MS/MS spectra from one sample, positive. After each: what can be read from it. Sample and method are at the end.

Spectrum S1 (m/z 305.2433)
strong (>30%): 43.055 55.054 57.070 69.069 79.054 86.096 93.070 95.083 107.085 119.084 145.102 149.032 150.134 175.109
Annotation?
Fragments with one fitting formula: 93.070 C7H9+, 86.096 C5H12N+, 79.054 C6H7+, 69.069 C5H9+, 57.070 C4H9+, 55.054 C4H7+, 43.055 C3H7+.

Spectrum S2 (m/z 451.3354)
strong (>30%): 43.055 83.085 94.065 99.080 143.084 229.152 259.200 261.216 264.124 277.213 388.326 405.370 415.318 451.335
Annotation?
Fragments with one fitting formula: 94.065 C6H8N+, 83.085 C6H11+, 43.055 C3H7+.

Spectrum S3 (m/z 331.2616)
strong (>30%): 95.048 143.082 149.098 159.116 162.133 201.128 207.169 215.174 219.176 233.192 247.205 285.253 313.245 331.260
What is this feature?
Tentative composition C22H35O2+. A better scan would help confirm this.

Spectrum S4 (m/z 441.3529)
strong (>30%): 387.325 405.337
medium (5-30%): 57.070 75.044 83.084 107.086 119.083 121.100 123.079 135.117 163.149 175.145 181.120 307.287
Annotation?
Fragments with one fitting formula: 163.149 C12H19+, 135.117 C10H15+, 107.086 C8H11+, 75.044 C3H7O2+, 57.070 C4H9+.

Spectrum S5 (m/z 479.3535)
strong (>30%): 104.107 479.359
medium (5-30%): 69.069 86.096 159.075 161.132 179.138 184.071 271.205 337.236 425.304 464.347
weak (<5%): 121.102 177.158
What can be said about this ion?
Fragments with one fitting formula: 161.132 C12H17+, 121.102 C9H13+, 104.107 C5H14NO+, 86.096 C5H12N+, 69.069 C5H9+. Commonly read as 104.107 (choline), though other structures fit.

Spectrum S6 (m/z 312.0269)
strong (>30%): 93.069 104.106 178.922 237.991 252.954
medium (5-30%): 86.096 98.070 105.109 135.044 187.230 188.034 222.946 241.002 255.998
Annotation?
Precursor loses C3H9N to 252.954. Fragments with one fitting formula: 104.106 C5H14NO+, 86.096 C5H12N+. Commonly read as 104.106 (choline), though other structures fit.

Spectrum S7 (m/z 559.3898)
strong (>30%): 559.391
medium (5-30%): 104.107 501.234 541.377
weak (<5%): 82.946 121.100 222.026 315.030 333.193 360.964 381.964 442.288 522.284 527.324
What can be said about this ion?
Precursor loses H2O to 541.377. Fragments with one fitting formula: 104.107 C5H14NO+. Commonly read as 104.107 (choline), though other structures fit.

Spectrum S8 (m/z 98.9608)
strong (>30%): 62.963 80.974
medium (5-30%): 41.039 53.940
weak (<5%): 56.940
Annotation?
Reads as inorganic or metal-containing ion.

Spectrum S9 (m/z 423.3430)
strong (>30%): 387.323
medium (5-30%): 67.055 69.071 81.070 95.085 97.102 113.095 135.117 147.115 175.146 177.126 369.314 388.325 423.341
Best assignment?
Precursor loses 2 H2O to 387.323. Fragments with one fitting formula: 135.117 C10H15+, 97.102 C7H13+, 95.085 C7H11+, 81.070 C6H9+, 69.071 C5H9+, 67.055 C5H7+.

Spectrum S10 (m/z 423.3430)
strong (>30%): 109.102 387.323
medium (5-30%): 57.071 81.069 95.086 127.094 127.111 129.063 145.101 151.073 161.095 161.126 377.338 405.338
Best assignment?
Precursor loses 2 H2O to 387.323, CH2O2 to 377.338. Fragments with one fitting formula: 145.101 C11H13+, 109.102 C8H13+, 95.086 C7H11+, 81.069 C6H9+, 57.071 C4H9+.

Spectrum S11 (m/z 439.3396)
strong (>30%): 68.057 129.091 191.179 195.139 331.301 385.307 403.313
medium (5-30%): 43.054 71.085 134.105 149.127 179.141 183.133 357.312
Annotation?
Precursor loses 3 H2O to 385.307. Fragments with one fitting formula: 149.127 C6H17N2O2+, 129.091 C7H13O2+, 71.085 C5H11+, 43.054 C3H7+.

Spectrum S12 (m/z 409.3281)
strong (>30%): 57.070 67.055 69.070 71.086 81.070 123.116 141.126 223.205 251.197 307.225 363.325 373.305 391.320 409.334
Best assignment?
Precursor loses 2 H2O to 373.305. Fragments with one fitting formula: 81.070 C6H9+, 71.086 C5H11+, 69.070 C5H9+, 67.055 C5H7+, 57.070 C4H9+.

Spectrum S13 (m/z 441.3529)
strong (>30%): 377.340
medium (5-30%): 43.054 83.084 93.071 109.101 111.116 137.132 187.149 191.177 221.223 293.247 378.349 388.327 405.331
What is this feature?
Precursor loses 2 H2O to 405.331. Fragments with one fitting formula: 137.132 C10H17+, 111.116 C8H15+, 109.101 C8H13+, 93.071 C7H9+, 43.054 C3H7+.

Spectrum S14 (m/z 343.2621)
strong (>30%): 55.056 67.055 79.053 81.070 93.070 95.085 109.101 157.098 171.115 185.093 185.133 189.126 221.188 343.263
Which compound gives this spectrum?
Fragments with one fitting formula: 109.101 C8H13+, 95.085 C7H11+, 93.070 C7H9+, 81.070 C6H9+, 67.055 C5H7+.

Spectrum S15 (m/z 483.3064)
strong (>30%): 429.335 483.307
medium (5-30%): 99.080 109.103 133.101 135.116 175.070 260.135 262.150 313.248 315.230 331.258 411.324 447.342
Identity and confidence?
Fragments with one fitting formula: 135.116 C10H15+, 133.101 C10H13+.

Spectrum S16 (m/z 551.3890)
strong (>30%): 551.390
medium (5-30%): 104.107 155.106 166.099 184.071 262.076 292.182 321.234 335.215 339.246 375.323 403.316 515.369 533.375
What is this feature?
Precursor loses H2O to 533.375, 2 H2O to 515.369. Fragments with one fitting formula: 104.107 C5H14NO+. Commonly read as 104.107 (choline), though other structures fit.

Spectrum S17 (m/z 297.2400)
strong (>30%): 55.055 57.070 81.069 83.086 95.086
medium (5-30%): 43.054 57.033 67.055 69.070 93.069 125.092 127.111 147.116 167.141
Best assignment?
Fragments with one fitting formula: 95.086 C7H11+, 83.086 C6H11+, 81.069 C6H9+, 69.070 C5H9+, 67.055 C5H7+, 57.070 C4H9+, 57.033 C3H5O+, 55.055 C4H7+, 43.054 C3H7+.

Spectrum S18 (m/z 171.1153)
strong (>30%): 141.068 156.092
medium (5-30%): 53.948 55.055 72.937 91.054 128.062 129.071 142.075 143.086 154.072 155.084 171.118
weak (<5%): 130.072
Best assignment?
Fragments with one fitting formula: 143.086 C11H11+, 91.054 C7H7+, 55.055 C4H7+.

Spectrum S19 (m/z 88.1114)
strong (>30%): 46.065 [C2H8N+ (loss of C3H6)]
medium (5-30%): 43.055 [C3H7+ (loss of C2H7N)] 46.988 55.934 55.955 56.051 59.929 88.110
Which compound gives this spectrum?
Likely formula C5H13N ([M+H]+, ion C5H14N+). Class: Organonitrogen compounds.

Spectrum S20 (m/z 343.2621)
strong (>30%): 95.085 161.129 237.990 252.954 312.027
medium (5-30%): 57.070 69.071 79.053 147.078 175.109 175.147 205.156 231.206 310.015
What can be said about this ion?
Fragments with one fitting formula: 95.085 C7H11+, 69.071 C5H9+, 57.070 C4H9+.

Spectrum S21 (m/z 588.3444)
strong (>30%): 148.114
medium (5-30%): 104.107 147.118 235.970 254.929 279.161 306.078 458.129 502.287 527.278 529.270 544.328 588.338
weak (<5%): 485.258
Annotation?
Precursor loses C3H9N to 529.270. Fragments with one fitting formula: 147.118 C11H15+, 104.107 C5H14NO+.

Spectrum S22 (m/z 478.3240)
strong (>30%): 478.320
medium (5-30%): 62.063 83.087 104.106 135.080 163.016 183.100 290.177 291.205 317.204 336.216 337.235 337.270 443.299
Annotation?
Fragments with one fitting formula: 104.106 C5H14NO+, 83.087 C6H11+. Commonly read as 104.106 (choline), though other structures fit.

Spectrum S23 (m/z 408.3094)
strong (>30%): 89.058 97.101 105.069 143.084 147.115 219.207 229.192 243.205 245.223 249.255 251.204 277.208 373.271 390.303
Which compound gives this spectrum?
Precursor loses H2O + NH3 to 373.271. Fragments with one fitting formula: 97.101 C7H13+.

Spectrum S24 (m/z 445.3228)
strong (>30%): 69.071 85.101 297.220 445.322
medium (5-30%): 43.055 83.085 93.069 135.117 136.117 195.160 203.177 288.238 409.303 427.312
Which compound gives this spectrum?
Precursor loses H2O to 427.312, 2 H2O to 409.303. Fragments with one fitting formula: 135.117 C10H15+, 85.101 C6H13+, 83.085 C6H11+, 69.071 C5H9+, 43.055 C3H7+.

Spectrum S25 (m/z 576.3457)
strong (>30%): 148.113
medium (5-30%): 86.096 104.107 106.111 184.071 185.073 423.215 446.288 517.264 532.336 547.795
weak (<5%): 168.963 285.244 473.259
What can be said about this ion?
Fragments with one fitting formula: 148.113 C10H14N+, 104.107 C5H14NO+, 86.096 C5H12N+.

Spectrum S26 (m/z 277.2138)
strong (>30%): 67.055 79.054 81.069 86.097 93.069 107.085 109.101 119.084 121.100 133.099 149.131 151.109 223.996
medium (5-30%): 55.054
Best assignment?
Fragments with one fitting formula: 109.101 C8H13+, 86.097 C5H12N+, 79.054 C6H7+, 67.055 C5H7+, 55.054 C4H7+. Commonly read as 86.097 (leucine or isoleucine immonium), though other structures fit.

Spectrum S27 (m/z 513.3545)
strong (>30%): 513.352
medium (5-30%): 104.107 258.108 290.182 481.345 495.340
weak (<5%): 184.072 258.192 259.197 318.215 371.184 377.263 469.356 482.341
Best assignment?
Fragments with one fitting formula: 104.107 C5H14NO+. Commonly read as 104.107 (choline), though other structures fit.

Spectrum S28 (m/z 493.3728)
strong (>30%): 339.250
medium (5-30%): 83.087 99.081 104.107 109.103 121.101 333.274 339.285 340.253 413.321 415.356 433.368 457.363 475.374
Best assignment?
Fragments with one fitting formula: 121.101 C9H13+, 104.107 C5H14NO+, 99.081 C6H11O+.

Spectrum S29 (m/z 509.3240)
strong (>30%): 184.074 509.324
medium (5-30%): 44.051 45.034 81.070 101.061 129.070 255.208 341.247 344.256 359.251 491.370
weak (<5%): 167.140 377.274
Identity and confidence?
Fragments with one fitting formula: 129.070 C10H9+, 81.070 C6H9+, 45.034 C2H5O+.

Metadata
Organism or sample type: Homo sapiens
Mass spectrometer: 6545 Q-TOF LC/MS
Dataset: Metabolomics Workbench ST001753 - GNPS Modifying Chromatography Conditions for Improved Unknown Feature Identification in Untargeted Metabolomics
